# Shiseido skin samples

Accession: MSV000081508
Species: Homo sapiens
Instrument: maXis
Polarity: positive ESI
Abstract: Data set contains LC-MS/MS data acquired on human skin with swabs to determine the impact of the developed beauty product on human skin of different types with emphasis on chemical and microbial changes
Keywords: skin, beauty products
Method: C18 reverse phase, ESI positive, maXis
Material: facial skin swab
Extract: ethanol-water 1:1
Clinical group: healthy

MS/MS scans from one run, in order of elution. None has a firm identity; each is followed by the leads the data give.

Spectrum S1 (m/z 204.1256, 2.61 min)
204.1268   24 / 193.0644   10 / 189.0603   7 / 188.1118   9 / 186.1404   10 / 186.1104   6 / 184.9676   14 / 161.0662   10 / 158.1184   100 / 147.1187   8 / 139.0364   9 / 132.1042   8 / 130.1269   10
Ion formula C9H18NO4+; adduct and structure open. Likely class: Carboxylic acids and derivatives. This scan alone may not settle the call. (p = 0.96).
Assigned peaks: m/z 186.1104 C9H16NO3+ (H2O lost); m/z 158.1184 C8H16NO2+ (CH2O2 lost)

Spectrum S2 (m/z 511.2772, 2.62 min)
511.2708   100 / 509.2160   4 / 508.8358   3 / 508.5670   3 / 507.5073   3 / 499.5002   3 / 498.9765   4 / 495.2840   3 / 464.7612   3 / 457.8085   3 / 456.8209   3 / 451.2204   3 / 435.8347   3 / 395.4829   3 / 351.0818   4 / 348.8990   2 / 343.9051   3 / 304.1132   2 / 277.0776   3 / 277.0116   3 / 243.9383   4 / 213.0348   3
Best ion formula, uncertain: C21H44NaO12+. This ion alone may not settle the call.

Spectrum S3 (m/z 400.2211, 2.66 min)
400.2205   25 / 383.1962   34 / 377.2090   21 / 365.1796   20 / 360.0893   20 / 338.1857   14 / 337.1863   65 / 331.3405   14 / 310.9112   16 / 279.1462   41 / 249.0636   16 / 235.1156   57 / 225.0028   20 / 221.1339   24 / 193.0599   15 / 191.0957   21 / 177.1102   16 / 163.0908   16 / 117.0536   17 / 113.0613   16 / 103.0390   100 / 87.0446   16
Mass differences fit NH3 to 383.1962. Low-mass fragments fit 117.0536 C5H9O3+, 87.0446 C4H7O2+. Formula: undetermined. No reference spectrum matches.

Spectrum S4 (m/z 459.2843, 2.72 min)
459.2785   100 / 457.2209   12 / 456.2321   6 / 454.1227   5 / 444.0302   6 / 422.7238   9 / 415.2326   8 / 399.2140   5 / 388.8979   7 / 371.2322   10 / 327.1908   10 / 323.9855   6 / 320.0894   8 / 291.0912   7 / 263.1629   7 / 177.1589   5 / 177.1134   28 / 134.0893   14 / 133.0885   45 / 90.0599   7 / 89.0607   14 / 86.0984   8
Low-mass fragments fit 89.0607 C4H9O2+, 86.0984 C5H12N+. Often a marker: 89.0607 (polyethylene glycol unit), 86.0984 (leucine or isoleucine immonium); isomers are possible. Formula: undetermined. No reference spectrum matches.

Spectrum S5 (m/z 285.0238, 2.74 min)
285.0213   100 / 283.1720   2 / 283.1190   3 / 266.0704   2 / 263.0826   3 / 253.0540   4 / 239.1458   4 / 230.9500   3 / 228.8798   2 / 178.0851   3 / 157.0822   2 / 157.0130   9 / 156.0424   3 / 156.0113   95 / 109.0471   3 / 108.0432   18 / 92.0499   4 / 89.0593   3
Likely Sulfachloropyridazine, Nc1ccc(S(=O)(=O)Nc2ccc(Cl)nn2)cc1 (C10H9ClN4O2S, [M+H]+). Likely class: Benzene and substituted derivatives. (p = 0.77).
Assigned peaks: m/z 285.0213 C10H10ClN4O2S+ (precursor); m/z 156.0113 C6H6NO2S+ (*S(=O)(=O)c1ccc(N)cc1); m/z 92.0499 C6H6N+ (*c1ccc(N)cc1)
Candidates for C10H9ClN4O2S [M+H]+, with the chance of each: Sulfachloropyridazine, Nc1ccc(S(=O)(=O)Nc2ccc(Cl)nn2)cc1 0.77; Sulfaclozine, Nc1ccc(S(=O)(=O)Nc2cncc(Cl)n2)cc1 0.11; other 0.12

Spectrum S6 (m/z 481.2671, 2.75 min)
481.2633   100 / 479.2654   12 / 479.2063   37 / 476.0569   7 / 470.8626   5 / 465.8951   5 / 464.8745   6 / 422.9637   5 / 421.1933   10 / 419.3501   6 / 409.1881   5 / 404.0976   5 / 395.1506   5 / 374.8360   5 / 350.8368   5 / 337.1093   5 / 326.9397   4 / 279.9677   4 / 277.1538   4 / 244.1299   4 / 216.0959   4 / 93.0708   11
Best ion formula, uncertain: C20H42NaO11+. This ion alone may not settle the call.

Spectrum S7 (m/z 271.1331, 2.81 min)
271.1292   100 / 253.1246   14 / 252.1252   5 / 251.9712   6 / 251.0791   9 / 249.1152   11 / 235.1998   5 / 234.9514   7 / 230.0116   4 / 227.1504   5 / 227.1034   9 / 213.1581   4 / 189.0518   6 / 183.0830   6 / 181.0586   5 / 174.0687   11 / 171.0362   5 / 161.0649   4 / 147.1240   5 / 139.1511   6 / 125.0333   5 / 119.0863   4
Mass differences fit H2O to 253.1246. Formula: undetermined. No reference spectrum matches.

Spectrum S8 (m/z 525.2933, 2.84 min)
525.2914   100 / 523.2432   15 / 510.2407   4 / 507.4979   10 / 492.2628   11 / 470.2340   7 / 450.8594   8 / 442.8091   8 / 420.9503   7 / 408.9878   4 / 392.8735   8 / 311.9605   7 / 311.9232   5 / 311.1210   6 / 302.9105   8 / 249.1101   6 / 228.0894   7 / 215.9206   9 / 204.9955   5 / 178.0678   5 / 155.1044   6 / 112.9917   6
Best ion formula, uncertain: C22H46NaO12+. This ion alone may not settle the call.

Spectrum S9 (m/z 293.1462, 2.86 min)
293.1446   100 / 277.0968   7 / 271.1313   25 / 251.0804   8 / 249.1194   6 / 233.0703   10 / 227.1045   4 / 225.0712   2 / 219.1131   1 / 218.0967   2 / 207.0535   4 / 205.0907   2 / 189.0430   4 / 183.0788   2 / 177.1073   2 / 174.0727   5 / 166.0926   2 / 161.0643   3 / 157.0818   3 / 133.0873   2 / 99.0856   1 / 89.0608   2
Probably not a sample metabolite as such: calcium adduct ion, CaC15H25O3+. (p = 0.55)

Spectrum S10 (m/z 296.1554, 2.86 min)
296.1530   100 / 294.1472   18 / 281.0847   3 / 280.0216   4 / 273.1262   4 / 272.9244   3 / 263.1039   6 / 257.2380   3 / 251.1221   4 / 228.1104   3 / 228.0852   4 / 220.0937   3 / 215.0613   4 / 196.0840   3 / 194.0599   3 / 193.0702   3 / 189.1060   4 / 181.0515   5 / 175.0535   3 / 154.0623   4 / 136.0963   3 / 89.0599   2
Low-mass fragments fit 136.0963 C5H14NO3+, 89.0599 C4H9O2+. Formula: undetermined. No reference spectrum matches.

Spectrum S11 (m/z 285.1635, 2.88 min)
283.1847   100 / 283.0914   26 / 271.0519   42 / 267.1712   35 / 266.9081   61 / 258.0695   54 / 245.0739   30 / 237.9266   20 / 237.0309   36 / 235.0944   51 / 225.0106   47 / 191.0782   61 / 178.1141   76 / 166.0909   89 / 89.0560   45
Best ion formula, uncertain: C17H21N2O2+. This scan alone may not settle the call. Much of the strong signal is not assigned to this ion.

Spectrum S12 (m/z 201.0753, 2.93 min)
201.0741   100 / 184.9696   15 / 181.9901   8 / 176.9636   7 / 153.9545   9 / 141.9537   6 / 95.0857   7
Reads as inorganic or metal-containing ion. This scan alone may not settle the call. (p = 0.78)

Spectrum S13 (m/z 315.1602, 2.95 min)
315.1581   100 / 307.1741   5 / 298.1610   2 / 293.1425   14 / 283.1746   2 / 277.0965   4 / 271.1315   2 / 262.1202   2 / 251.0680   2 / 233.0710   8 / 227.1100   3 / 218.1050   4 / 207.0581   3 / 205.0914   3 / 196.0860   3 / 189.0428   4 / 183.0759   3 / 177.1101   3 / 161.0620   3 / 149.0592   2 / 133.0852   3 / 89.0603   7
Best ion formula, uncertain: C19H23O4+. This scan alone may not settle the call.

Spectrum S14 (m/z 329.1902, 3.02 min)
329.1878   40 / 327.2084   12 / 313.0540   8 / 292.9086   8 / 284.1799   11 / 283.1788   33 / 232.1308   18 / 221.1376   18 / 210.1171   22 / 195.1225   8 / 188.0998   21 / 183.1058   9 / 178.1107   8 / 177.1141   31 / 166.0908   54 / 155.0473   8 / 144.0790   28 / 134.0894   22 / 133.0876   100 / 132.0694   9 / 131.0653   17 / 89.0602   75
Best ion formula, uncertain: C19H25N2O3+. This scan alone may not settle the call. (p = 0.62).
Assigned peaks: m/z 329.1878 C19H25N2O3+ (precursor); m/z 283.1788 C18H23N2O+ (CH2O2 lost); m/z 232.1308 C14H18NO2+ (C5H7NO lost)

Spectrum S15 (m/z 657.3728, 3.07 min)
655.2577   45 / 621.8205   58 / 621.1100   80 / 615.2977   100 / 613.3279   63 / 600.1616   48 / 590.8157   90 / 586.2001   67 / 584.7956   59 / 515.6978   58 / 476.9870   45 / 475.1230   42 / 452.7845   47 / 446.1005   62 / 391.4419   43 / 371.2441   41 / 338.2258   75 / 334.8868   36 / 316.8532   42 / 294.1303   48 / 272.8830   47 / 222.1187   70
Best ion formula, uncertain: C28H58NaO15+. This ion alone may not settle the call. Much of the strong signal is not assigned to this ion.

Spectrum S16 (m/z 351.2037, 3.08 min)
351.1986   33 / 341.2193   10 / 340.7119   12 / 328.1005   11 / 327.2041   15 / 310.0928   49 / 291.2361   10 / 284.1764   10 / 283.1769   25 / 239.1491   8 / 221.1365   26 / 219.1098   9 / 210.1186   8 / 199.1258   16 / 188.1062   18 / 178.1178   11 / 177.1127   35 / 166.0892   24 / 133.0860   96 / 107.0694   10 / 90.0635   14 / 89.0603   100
Low-mass fragments fit 107.0694 C4H11O3+, 89.0603 C4H9O2+. Often a marker: 89.0603 (polyethylene glycol unit); isomers are possible. Formula: undetermined. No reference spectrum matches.

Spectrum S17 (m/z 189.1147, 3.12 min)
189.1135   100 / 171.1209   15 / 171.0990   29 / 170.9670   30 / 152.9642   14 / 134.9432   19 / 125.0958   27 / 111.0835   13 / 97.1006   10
Ion formula C9H17O4+; adduct and structure open. This scan alone may not settle the call.

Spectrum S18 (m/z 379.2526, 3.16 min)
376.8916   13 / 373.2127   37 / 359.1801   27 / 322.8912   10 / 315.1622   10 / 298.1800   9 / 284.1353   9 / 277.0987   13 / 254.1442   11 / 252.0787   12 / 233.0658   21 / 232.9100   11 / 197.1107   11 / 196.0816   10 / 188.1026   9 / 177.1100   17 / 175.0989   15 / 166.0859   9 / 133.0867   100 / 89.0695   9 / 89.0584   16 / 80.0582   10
Low-mass fragments fit 89.0695 C3H9N2O+, 89.0584 C4H9O2+. Often a marker: 89.0584 (polyethylene glycol unit); isomers are possible. Formula: undetermined. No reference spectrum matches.

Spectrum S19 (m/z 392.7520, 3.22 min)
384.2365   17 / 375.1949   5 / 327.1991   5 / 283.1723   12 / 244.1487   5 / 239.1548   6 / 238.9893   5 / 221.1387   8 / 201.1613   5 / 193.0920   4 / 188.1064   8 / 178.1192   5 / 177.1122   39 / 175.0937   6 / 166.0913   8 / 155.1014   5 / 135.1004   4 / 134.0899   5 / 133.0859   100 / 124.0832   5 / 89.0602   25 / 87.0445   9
Low-mass fragments fit 89.0602 C4H9O2+, 87.0445 C4H7O2+. Often a marker: 89.0602 (polyethylene glycol unit); isomers are possible. Formula: undetermined. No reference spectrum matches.

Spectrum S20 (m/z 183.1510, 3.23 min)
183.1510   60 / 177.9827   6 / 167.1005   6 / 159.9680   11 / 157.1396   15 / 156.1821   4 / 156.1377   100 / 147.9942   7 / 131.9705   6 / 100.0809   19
Likely formula C10H18N2O ([M+H]+, ion C10H19N2O+). This scan alone may not settle the call. (p = 0.85).
Assigned peaks: m/z 183.1510 C10H19N2O+ (precursor); m/z 156.1377 C9H18NO+ (HCN lost)

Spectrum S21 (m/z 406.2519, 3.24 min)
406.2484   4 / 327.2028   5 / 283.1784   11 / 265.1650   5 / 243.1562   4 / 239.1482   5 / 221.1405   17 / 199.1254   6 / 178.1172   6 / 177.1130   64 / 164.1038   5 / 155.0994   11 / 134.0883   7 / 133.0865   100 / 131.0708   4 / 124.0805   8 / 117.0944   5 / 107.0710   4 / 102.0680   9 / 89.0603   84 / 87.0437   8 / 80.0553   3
Low-mass fragments fit 89.0603 C4H9O2+, 87.0437 C4H7O2+. Often a marker: 89.0603 (polyethylene glycol unit); isomers are possible. Formula: undetermined. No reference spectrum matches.

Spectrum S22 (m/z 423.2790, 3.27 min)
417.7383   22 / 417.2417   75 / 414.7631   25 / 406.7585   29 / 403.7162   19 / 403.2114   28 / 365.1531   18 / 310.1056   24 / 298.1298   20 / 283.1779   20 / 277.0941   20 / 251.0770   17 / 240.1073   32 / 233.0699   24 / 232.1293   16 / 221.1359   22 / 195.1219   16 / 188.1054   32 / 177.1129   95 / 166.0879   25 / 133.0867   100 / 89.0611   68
Low-mass fragments fit 89.0611 C4H9O2+. Often a marker: 89.0611 (polyethylene glycol unit); isomers are possible. Formula: undetermined. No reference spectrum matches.
